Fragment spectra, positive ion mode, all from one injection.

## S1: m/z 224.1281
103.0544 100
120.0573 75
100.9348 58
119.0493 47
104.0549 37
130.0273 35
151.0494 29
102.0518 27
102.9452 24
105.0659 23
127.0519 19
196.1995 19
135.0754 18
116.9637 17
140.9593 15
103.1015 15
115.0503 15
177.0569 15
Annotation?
Composition C12H18NO3+; not identified further. Some main peaks are unassigned, so the spectrum may be mixed. Retention time: 0.1 min.

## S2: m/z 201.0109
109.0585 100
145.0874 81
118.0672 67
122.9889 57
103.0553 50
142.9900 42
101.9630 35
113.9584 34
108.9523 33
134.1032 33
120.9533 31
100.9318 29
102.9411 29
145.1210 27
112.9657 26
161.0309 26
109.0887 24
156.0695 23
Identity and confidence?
No confident match or formula. Retention time: 0.1 min.

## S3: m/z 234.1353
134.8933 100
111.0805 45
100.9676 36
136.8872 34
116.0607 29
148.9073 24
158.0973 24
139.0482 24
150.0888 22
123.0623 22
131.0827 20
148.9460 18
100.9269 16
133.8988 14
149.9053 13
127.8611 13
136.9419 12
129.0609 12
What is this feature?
Fragments with one fitting formula: 158.0973 C11H12N+. Retention time: 0.4 min.

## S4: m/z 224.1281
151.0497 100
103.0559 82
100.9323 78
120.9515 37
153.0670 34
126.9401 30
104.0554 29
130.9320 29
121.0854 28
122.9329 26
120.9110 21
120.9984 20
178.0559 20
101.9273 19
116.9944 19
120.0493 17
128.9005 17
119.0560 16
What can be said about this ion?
Best ion formula, uncertain: C12H18NO3+. Some main peaks are unassigned, so the spectrum may be mixed. Retention time: 0.6 min.

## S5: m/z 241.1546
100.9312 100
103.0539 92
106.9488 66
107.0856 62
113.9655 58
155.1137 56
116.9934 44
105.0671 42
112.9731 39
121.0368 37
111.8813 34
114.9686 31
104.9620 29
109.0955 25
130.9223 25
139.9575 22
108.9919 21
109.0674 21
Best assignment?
Best ion formula, uncertain: C12H21N2O3+. This scan alone may not settle the call. Some main peaks are unassigned, so the spectrum may be mixed. Retention time: 0.6 min.

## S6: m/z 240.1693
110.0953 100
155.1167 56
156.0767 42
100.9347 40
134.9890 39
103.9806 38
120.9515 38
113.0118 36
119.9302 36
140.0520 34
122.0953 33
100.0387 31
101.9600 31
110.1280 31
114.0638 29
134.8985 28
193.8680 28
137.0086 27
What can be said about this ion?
Unknown. Retention time: 0.9 min.

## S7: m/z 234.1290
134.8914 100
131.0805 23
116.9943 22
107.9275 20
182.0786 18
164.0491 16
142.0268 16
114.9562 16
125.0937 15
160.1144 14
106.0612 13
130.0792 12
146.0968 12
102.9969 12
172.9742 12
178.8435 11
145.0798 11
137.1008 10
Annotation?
No confident match or formula. Retention time: 0.9 min.

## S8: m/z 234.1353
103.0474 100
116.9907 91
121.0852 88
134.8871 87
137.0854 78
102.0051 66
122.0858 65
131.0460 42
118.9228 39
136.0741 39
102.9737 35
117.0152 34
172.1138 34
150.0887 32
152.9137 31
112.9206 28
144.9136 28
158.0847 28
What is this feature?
No confident match or formula. Retention time: 1.0 min.

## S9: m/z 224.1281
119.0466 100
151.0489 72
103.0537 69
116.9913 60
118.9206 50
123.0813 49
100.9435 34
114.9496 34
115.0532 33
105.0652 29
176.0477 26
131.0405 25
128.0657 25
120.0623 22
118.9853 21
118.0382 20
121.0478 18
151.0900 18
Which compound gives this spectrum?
Best ion formula, uncertain: C12H18NO3+. Some main peaks are unassigned, so the spectrum may be mixed. Retention time: 1.1 min.

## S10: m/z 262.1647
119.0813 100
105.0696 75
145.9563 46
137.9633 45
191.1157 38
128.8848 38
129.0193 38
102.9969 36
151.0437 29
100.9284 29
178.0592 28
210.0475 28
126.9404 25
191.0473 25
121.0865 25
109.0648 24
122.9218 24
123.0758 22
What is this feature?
Best ion formula, uncertain: C12H24NO5+. The call may need more than this one scan. Some main peaks are unassigned, so the spectrum may be mixed. Retention time: 1.1 min.

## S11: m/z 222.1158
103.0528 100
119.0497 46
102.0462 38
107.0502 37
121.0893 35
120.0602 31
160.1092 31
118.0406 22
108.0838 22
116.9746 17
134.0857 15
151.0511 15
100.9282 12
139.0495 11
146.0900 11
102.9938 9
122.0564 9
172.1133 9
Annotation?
Fragments with one fitting formula: 172.1133 C12H14N+. Retention time: 1.2 min.

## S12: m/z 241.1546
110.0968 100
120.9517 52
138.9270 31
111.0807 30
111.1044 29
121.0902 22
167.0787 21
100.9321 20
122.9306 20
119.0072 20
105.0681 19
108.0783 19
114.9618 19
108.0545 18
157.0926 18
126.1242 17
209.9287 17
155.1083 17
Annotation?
Likely formula C12H20N2O3 ([M+H]+, ion C12H21N2O3+). Some main peaks are unassigned, so the spectrum may be mixed. Retention time: 1.2 min.

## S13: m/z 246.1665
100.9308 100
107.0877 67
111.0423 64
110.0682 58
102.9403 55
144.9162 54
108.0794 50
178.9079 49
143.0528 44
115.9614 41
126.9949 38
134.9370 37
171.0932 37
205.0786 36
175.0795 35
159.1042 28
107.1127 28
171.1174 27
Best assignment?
No confident match or formula. Retention time: 1.3 min.

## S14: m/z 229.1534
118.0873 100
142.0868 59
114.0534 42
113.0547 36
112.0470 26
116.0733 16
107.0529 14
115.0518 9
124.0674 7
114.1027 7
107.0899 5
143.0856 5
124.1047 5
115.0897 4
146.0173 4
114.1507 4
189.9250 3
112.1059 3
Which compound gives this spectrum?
Likely formula C11H20N2O3 ([M+H]+, ion C11H21N2O3+). This scan alone may not settle the call. (p = 0.76). Retention time: 1.8 min.
Peak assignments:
  118.0873: C5H12NO2+
  142.0868: C7H12NO2+ (C4H9NO lost)

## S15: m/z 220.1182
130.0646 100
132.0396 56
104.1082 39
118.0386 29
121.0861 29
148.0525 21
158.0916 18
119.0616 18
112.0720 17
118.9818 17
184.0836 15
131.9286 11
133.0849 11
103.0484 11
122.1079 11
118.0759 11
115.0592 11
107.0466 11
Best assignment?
Best ion formula, uncertain: C9H18NO5+. Retention time: 2.0 min.

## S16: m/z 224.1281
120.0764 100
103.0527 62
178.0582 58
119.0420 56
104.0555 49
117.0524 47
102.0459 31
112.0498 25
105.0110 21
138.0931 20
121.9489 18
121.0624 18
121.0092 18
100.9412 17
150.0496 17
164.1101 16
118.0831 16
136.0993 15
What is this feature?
Best ion formula, uncertain: C12H18NO3+. Some main peaks are unassigned, so the spectrum may be mixed. Retention time: 2.1 min.

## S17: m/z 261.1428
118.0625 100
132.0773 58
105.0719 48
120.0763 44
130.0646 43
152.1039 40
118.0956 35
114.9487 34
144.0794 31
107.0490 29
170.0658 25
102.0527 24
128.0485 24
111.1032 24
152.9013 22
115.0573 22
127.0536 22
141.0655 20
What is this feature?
Fragments with one fitting formula: 141.0655 C6H9N2O2+. Retention time: 2.2 min.

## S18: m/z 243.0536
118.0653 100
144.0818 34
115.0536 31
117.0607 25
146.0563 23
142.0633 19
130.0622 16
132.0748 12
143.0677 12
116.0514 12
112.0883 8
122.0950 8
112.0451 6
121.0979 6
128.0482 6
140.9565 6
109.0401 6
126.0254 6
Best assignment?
Best ion formula, uncertain: C10H12ClN2O3+. (p = 0.58). Retention time: 2.2 min.
Peak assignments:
  109.0401: C5H5N2O+
  115.0536: C9H7+
  118.0653: C8H8N+
  144.0818: C10H10N+ (H2ClNO3 lost)

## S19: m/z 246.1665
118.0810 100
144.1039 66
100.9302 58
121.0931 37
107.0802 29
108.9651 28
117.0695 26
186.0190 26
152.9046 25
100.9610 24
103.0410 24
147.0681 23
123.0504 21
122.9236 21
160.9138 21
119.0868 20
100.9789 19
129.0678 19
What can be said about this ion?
No confident match or formula. Retention time: 2.5 min.

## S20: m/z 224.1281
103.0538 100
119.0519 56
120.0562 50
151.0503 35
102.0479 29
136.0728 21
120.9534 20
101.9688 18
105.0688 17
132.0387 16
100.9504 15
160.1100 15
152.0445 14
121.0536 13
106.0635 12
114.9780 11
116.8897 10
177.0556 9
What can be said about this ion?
Best ion formula, uncertain: C12H18NO3+. Some main peaks are unassigned, so the spectrum may be mixed. Retention time: 2.5 min.

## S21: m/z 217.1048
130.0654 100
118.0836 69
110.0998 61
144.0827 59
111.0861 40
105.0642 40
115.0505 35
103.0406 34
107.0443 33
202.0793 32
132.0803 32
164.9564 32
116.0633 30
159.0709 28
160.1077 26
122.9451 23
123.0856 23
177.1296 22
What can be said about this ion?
Unknown. Retention time: 2.6 min.

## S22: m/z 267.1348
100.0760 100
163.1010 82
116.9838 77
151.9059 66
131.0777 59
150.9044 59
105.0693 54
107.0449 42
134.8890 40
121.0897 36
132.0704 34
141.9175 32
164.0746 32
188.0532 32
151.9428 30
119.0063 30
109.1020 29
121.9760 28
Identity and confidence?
Fragments with one fitting formula: 109.1020 C8H13+. Retention time: 2.6 min.

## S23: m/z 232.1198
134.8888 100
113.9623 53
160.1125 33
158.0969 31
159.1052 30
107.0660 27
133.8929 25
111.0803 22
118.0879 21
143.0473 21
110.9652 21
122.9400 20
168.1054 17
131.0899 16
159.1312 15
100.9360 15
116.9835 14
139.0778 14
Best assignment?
Fragments with one fitting formula: 160.1125 C11H14N+, 158.0969 C11H12N+. Retention time: 2.7 min.

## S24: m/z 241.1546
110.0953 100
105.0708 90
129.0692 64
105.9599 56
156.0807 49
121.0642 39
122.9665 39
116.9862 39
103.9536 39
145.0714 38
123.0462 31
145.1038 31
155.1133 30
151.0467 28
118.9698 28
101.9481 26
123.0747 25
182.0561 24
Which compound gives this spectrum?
Best ion formula, uncertain: C12H21N2O3+. Some main peaks are unassigned, so the spectrum may be mixed. Retention time: 2.8 min.

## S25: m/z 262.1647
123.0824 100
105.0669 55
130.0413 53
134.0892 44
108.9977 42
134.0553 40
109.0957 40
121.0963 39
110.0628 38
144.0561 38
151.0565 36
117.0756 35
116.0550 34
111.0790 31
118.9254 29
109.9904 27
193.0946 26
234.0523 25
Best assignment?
Not annotated. Retention time: 2.8 min.

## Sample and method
Listed for the study as a whole: rat, mouse
Mass spectrometer: 6530 QTOF/MS
Preparation in this study: Plasma samples from orally dosed animals analysed by LC-MS/MS on an Agilent 6530 QTOF.
Sample metadata: material: plasma; time: 4 h
Data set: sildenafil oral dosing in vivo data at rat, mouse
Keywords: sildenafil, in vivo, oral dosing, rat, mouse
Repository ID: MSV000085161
